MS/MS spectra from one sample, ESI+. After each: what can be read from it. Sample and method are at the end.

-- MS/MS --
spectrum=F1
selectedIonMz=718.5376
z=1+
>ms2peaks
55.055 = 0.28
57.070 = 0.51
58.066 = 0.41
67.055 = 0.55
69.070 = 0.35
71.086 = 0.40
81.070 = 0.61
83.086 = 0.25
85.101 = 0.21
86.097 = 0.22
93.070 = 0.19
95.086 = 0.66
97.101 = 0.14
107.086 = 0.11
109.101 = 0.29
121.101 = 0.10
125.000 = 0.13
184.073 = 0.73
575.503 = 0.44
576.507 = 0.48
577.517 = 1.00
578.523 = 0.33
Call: Ion formula C39H77NO8P+; adduct and structure open. Class: Glycerophospholipids. Eluted at 310 s.
Assigned peaks: 575.503 C37H67O4+ loss of C2H10NO4P; 184.073 C5H15NO4P+; 125.000 C2H6O4P+; 121.101 C9H13+; 109.101 C8H13+; 107.086 C8H11+; 97.101 C7H13+; 95.086 C7H11+; 93.070 C7H9+; 86.097 C5H12N+; 85.101 C6H13+; 83.086 C6H11+; 81.070 C6H9+; 71.086 C5H11+; 69.070 C5H9+; 67.055 C5H7+; 58.066 C3H8N+; 57.070 C4H9+; 55.055 C4H7+

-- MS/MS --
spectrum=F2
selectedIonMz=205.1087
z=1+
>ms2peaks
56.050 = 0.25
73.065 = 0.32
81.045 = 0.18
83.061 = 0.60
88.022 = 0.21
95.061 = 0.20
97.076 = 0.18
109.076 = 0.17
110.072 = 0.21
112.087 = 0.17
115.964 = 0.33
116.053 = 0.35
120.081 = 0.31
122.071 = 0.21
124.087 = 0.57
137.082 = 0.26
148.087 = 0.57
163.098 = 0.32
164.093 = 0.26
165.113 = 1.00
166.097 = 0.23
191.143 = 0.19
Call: Losses from the precursor: C2H2O to 163.098. Small ions: 164.093 C7H10N5+, 163.098 C8H11N4+, 148.087 C8H10N3+, 124.087 C6H10N3+, 122.071 C6H8N3+, 120.081 C8H10N+, 112.087 C5H10N3+, 110.072 C5H8N3+, 109.076 C6H9N2+, 97.076 C5H9N2+, 95.061 C5H7N2+, 83.061 C4H7N2+, 81.045 C4H5N2+, 73.065 C4H9O+. Ranked ion formulas (unconfirmed): C10H13N4O+ (score 0.36, explains 68%). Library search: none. Eluted at 311 s.

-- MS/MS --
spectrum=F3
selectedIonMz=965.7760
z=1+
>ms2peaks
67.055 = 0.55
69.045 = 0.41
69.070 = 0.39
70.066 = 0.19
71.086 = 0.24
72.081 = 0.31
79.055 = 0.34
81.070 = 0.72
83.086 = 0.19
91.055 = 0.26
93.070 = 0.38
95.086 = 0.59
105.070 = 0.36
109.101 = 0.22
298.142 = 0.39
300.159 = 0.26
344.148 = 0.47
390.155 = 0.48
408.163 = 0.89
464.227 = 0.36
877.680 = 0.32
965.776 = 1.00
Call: Small ions: 109.101 C8H13+, 105.070 C8H9+, 95.086 C7H11+, 93.070 C7H9+, 91.055 C7H7+, 83.086 C6H11+, 81.070 C6H9+, 79.055 C6H7+, 72.081 C4H10N+, 71.086 C5H11+, 70.066 C4H8N+, 69.070 C5H9+, 69.045 C3H5N2+, 67.055 C5H7+. Formula: undetermined. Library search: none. Eluted at 319 s.

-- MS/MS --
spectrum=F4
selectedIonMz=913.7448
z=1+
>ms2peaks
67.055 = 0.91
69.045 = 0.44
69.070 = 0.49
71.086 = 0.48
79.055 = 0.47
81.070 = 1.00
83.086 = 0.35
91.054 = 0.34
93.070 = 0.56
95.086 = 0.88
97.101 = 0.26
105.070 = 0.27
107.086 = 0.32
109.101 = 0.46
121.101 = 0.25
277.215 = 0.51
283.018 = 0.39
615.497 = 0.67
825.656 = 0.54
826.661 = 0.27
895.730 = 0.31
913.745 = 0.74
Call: Small ions: 121.101 C9H13+, 109.101 C8H13+, 107.086 C8H11+, 105.070 C8H9+, 97.101 C7H13+, 95.086 C7H11+, 93.070 C7H9+, 91.054 C7H7+, 83.086 C6H11+, 81.070 C6H9+, 79.055 C6H7+, 71.086 C5H11+, 69.070 C5H9+, 69.045 C3H5N2+, 67.055 C5H7+. Formula: undetermined. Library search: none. Eluted at 329 s.

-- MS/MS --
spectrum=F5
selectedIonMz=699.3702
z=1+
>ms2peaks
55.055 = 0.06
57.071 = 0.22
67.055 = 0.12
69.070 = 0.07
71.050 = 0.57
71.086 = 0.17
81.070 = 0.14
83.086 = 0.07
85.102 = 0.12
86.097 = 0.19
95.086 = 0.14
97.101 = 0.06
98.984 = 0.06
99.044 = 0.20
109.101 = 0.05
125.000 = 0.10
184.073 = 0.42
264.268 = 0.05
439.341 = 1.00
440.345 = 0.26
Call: Small ions: 99.044 C5H7O2+, 97.101 C7H13+, 95.086 C7H11+, 86.097 C5H12N+, 85.102 C6H13+, 83.086 C6H11+, 81.070 C6H9+, 71.086 C5H11+, 71.050 C4H7O+, 69.070 C5H9+, 67.055 C5H7+, 57.071 C4H9+, 55.055 C4H7+. Formula: undetermined. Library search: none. Eluted at 338 s.

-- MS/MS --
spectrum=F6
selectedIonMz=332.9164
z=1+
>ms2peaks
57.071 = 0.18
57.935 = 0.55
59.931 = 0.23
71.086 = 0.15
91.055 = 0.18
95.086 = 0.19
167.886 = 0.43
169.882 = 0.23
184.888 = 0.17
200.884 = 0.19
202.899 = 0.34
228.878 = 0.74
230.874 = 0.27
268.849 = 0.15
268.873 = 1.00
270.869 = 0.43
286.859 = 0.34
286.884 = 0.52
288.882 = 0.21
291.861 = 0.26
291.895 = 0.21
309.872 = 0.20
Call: Reads as inorganic or metal-containing ion. Eluted at 344 s.

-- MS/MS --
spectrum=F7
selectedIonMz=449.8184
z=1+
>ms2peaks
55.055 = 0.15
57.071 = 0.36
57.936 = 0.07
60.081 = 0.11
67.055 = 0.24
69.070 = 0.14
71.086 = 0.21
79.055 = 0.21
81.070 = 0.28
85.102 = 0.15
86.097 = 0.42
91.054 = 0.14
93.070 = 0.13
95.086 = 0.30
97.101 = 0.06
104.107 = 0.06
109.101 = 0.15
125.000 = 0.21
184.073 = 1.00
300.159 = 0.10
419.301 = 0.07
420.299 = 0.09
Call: Small ions: 109.101 C8H13+, 104.107 C5H14NO+, 97.101 C7H13+, 95.086 C7H11+, 93.070 C7H9+, 91.054 C7H7+, 86.097 C5H12N+, 85.102 C6H13+, 81.070 C6H9+, 79.055 C6H7+, 69.070 C5H9+, 67.055 C5H7+, 60.081 C3H10N+, 57.071 C4H9+, 55.055 C4H7+. Formula: undetermined. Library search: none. Eluted at 345 s.

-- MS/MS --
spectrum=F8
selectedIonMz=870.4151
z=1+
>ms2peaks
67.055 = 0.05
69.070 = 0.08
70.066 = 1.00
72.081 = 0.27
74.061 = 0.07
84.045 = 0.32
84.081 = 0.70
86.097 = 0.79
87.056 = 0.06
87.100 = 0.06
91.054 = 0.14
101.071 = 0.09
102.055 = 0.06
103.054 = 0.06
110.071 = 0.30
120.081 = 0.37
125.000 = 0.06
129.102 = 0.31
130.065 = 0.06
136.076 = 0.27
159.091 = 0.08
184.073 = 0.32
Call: Small ions: 136.076 C8H10NO+, 130.065 C9H8N+, 129.102 C6H13N2O+, 120.081 C8H10N+, 110.071 C5H8N3+, 103.054 C8H7+, 102.055 C4H8NO2+, 101.071 C4H9N2O+, 91.054 C7H7+, 87.056 C3H7N2O+, 86.097 C5H12N+, 84.081 C5H10N+, 84.045 C4H6NO+, 74.061 C3H8NO+, 72.081 C4H10N+, 70.066 C4H8N+, 69.070 C5H9+, 67.055 C5H7+. Formula: undetermined. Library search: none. Eluted at 348 s.

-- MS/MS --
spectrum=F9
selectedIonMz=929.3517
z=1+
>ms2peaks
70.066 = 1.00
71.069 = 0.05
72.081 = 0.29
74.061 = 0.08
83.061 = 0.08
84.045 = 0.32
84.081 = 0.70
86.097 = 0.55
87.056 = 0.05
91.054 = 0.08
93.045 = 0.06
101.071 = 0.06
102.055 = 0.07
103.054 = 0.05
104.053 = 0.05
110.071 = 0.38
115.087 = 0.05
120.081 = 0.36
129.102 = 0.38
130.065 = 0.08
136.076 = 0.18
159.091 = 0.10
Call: Small ions: 159.091 C10H11N2+, 136.076 C8H10NO+, 130.065 C9H8N+, 129.102 C6H13N2O+, 120.081 C8H10N+, 110.071 C5H8N3+, 102.055 C4H8NO2+, 101.071 C4H9N2O+, 93.045 C5H5N2+, 91.054 C7H7+, 86.097 C5H12N+, 84.081 C5H10N+, 84.045 C4H6NO+, 83.061 C4H7N2+, 74.061 C3H8NO+, 72.081 C4H10N+, 70.066 C4H8N+. Formula: undetermined. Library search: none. Eluted at 352 s.

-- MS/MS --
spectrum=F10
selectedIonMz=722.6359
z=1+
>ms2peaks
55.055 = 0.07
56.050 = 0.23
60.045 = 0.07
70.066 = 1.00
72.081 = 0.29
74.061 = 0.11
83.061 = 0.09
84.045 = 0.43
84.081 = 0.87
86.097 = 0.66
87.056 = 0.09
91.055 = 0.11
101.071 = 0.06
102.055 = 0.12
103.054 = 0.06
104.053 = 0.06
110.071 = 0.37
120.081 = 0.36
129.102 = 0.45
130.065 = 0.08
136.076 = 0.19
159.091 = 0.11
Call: Small ions: 159.091 C10H11N2+, 136.076 C8H10NO+, 130.065 C9H8N+, 129.102 C6H13N2O+, 120.081 C8H10N+, 110.071 C5H8N3+, 103.054 C8H7+, 102.055 C4H8NO2+, 101.071 C4H9N2O+, 91.055 C7H7+, 87.056 C3H7N2O+, 86.097 C5H12N+, 84.081 C5H10N+, 84.045 C4H6NO+, 83.061 C4H7N2+, 74.061 C3H8NO+, 72.081 C4H10N+, 70.066 C4H8N+, 60.045 C2H6NO+, 56.050 C3H6N+, 55.055 C4H7+. Formula: undetermined. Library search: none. Eluted at 352 s.

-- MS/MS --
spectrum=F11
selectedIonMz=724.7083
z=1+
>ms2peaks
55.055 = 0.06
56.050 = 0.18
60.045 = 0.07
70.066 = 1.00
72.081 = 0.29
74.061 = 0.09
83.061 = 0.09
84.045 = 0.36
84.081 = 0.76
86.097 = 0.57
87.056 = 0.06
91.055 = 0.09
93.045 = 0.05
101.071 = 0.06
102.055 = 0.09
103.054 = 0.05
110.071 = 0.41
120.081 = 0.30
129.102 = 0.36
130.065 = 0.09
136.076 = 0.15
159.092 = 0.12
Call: Small ions: 159.092 C10H11N2+, 136.076 C8H10NO+, 130.065 C9H8N+, 129.102 C6H13N2O+, 120.081 C8H10N+, 110.071 C5H8N3+, 103.054 C8H7+, 102.055 C4H8NO2+, 101.071 C4H9N2O+, 93.045 C5H5N2+, 91.055 C7H7+, 87.056 C3H7N2O+, 86.097 C5H12N+, 84.081 C5H10N+, 84.045 C4H6NO+, 83.061 C4H7N2+, 74.061 C3H8NO+, 72.081 C4H10N+, 70.066 C4H8N+, 60.045 C2H6NO+. Ranked ion formulas (unconfirmed): C46H95NO2P+ (score 0.17, explains 67%). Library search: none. Eluted at 353 s.

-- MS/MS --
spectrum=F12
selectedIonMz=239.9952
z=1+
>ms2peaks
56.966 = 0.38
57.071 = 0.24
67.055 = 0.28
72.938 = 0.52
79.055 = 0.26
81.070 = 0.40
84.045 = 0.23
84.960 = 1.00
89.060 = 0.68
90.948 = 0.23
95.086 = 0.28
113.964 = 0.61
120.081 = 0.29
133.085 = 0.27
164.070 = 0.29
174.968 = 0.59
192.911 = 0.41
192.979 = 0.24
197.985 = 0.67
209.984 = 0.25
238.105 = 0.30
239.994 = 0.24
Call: Probably not a sample metabolite as such: iron adduct ion, FeC8H10NO4+. Eluted at 355 s.

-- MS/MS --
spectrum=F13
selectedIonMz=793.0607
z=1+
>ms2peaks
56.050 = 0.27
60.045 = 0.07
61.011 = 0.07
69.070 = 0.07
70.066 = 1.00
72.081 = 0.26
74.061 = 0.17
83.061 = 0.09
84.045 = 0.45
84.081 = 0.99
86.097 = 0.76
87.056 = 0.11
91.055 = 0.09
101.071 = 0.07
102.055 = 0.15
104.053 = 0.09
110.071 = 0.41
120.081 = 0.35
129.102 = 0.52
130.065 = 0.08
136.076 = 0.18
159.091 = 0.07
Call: Small ions: 159.091 C10H11N2+, 136.076 C8H10NO+, 130.065 C9H8N+, 129.102 C6H13N2O+, 120.081 C8H10N+, 110.071 C5H8N3+, 102.055 C4H8NO2+, 101.071 C4H9N2O+, 91.055 C7H7+, 87.056 C3H7N2O+, 86.097 C5H12N+, 84.081 C5H10N+, 84.045 C4H6NO+, 83.061 C4H7N2+, 74.061 C3H8NO+, 72.081 C4H10N+, 70.066 C4H8N+, 69.070 C5H9+, 60.045 C2H6NO+, 56.050 C3H6N+. Formula: undetermined. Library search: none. Eluted at 356 s.

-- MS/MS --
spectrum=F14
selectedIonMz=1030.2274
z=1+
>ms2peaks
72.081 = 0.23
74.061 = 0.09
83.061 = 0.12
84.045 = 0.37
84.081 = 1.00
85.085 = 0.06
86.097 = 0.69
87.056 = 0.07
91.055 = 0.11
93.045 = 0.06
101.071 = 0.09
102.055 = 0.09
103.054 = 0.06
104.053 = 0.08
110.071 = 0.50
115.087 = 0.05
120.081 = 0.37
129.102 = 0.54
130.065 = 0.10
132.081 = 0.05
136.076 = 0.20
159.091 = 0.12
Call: Small ions: 136.076 C8H10NO+, 132.081 C9H10N+, 130.065 C9H8N+, 129.102 C6H13N2O+, 120.081 C8H10N+, 115.087 C5H11N2O+, 110.071 C5H8N3+, 103.054 C8H7+, 102.055 C4H8NO2+, 101.071 C4H9N2O+, 93.045 C5H5N2+, 91.055 C7H7+, 87.056 C3H7N2O+, 86.097 C5H12N+, 84.081 C5H10N+, 84.045 C4H6NO+, 83.061 C4H7N2+, 74.061 C3H8NO+, 72.081 C4H10N+. Formula: undetermined. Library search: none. Eluted at 356 s.

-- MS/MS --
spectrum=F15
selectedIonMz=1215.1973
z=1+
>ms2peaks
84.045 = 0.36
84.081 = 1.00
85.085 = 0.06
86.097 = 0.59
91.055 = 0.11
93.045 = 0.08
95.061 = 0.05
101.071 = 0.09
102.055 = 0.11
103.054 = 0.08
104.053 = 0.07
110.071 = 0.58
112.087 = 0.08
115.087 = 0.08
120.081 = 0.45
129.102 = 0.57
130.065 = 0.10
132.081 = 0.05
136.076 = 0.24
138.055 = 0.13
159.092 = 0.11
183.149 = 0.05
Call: Small ions: 159.092 C10H11N2+, 138.055 C7H8NO2+, 136.076 C8H10NO+, 132.081 C9H10N+, 130.065 C9H8N+, 129.102 C6H13N2O+, 120.081 C8H10N+, 115.087 C5H11N2O+, 112.087 C5H10N3+, 110.071 C5H8N3+, 103.054 C8H7+, 102.055 C4H8NO2+, 101.071 C4H9N2O+, 95.061 C5H7N2+, 93.045 C5H5N2+, 91.055 C7H7+, 86.097 C5H12N+, 84.081 C5H10N+, 84.045 C4H6NO+. Formula: undetermined. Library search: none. Eluted at 356 s.

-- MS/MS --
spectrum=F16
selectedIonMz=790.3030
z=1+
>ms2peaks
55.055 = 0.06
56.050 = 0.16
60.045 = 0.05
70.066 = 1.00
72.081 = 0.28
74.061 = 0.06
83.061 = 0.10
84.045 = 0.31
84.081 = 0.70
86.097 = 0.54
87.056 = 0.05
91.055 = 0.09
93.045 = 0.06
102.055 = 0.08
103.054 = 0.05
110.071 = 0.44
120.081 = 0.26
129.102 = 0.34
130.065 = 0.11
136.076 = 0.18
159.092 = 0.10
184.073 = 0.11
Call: Small ions: 159.092 C10H11N2+, 136.076 C8H10NO+, 130.065 C9H8N+, 129.102 C6H13N2O+, 120.081 C8H10N+, 110.071 C5H8N3+, 102.055 C4H8NO2+, 93.045 C5H5N2+, 91.055 C7H7+, 86.097 C5H12N+, 84.081 C5H10N+, 84.045 C4H6NO+, 83.061 C4H7N2+, 74.061 C3H8NO+, 72.081 C4H10N+, 70.066 C4H8N+. Formula: undetermined. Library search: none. Eluted at 358 s.

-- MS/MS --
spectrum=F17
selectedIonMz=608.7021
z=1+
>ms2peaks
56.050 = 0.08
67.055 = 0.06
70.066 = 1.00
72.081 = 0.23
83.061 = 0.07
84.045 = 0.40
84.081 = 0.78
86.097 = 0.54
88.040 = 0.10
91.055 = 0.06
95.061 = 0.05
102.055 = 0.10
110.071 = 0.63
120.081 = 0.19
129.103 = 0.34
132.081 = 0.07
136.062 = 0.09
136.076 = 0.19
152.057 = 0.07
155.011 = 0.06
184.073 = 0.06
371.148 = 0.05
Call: Small ions: 136.076 C8H10NO+, 132.081 C9H10N+, 129.103 C6H13N2O+, 120.081 C8H10N+, 110.071 C5H8N3+, 102.055 C4H8NO2+, 95.061 C5H7N2+, 91.055 C7H7+, 88.040 C3H6NO2+, 86.097 C5H12N+, 84.081 C5H10N+, 84.045 C4H6NO+, 83.061 C4H7N2+, 72.081 C4H10N+, 70.066 C4H8N+, 67.055 C5H7+. Formula: undetermined. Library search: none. Eluted at 358 s.

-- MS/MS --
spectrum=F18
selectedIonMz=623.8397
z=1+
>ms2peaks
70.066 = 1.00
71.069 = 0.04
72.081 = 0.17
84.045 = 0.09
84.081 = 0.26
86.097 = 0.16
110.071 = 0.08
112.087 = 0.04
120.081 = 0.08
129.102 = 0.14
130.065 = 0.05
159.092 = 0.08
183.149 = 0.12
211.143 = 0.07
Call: Small ions: 159.092 C10H11N2+, 129.102 C6H13N2O+, 120.081 C8H10N+, 110.071 C5H8N3+, 86.097 C5H12N+, 84.081 C5H10N+, 84.045 C4H6NO+, 72.081 C4H10N+, 70.066 C4H8N+. Formula: undetermined. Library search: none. Eluted at 358 s.

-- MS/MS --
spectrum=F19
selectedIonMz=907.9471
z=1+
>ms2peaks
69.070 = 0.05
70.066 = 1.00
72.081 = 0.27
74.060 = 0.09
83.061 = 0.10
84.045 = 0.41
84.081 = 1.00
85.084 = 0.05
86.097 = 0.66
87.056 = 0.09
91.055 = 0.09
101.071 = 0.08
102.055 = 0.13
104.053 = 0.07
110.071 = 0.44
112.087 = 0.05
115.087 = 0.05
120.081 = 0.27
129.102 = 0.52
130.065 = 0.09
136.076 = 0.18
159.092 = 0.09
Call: Small ions: 159.092 C10H11N2+, 136.076 C8H10NO+, 130.065 C9H8N+, 129.102 C6H13N2O+, 120.081 C8H10N+, 110.071 C5H8N3+, 102.055 C4H8NO2+, 101.071 C4H9N2O+, 91.055 C7H7+, 87.056 C3H7N2O+, 86.097 C5H12N+, 84.081 C5H10N+, 84.045 C4H6NO+, 83.061 C4H7N2+, 74.060 C3H8NO+, 72.081 C4H10N+, 70.066 C4H8N+, 69.070 C5H9+. Formula: undetermined. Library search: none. Eluted at 363 s.

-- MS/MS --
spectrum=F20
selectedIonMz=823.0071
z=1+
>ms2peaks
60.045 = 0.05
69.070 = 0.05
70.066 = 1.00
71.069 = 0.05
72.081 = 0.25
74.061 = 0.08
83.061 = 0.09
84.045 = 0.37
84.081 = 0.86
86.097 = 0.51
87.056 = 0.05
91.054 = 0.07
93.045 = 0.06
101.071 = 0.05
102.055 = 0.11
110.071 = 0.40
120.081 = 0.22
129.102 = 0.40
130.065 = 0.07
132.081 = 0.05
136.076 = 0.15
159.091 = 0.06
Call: Small ions: 136.076 C8H10NO+, 130.065 C9H8N+, 129.102 C6H13N2O+, 120.081 C8H10N+, 110.071 C5H8N3+, 102.055 C4H8NO2+, 93.045 C5H5N2+, 91.054 C7H7+, 87.056 C3H7N2O+, 86.097 C5H12N+, 84.081 C5H10N+, 84.045 C4H6NO+, 83.061 C4H7N2+, 74.061 C3H8NO+, 72.081 C4H10N+, 70.066 C4H8N+, 69.070 C5H9+. Formula: undetermined. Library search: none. Eluted at 365 s.

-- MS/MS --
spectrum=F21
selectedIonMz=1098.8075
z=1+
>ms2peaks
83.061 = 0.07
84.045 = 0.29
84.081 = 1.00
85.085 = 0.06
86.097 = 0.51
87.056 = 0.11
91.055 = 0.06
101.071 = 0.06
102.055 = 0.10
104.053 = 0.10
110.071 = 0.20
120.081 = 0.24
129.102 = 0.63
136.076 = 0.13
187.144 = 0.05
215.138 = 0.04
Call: Small ions: 136.076 C8H10NO+, 129.102 C6H13N2O+, 120.081 C8H10N+, 110.071 C5H8N3+, 102.055 C4H8NO2+, 101.071 C4H9N2O+, 91.055 C7H7+, 87.056 C3H7N2O+, 86.097 C5H12N+, 84.081 C5H10N+, 84.045 C4H6NO+, 83.061 C4H7N2+. Formula: undetermined. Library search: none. Eluted at 365 s.

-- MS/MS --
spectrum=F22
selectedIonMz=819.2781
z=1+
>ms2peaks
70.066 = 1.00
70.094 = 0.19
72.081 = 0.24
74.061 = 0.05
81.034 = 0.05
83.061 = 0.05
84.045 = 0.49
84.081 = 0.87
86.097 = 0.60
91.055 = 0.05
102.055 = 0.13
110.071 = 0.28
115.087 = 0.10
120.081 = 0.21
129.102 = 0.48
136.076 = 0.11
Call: Small ions: 136.076 C8H10NO+, 129.102 C6H13N2O+, 120.081 C8H10N+, 115.087 C5H11N2O+, 110.071 C5H8N3+, 102.055 C4H8NO2+, 91.055 C7H7+, 86.097 C5H12N+, 84.081 C5H10N+, 84.045 C4H6NO+, 74.061 C3H8NO+, 72.081 C4H10N+, 70.066 C4H8N+. Formula: undetermined. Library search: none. Eluted at 369 s.

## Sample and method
Mass spectrometer: Q Exactive Plus
Study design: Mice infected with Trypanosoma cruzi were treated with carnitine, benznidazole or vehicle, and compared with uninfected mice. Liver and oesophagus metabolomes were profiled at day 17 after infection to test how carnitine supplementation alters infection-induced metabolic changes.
Run details: run type: pooled QC; method: C8 column, positive mode, Q Exactive Plus
Data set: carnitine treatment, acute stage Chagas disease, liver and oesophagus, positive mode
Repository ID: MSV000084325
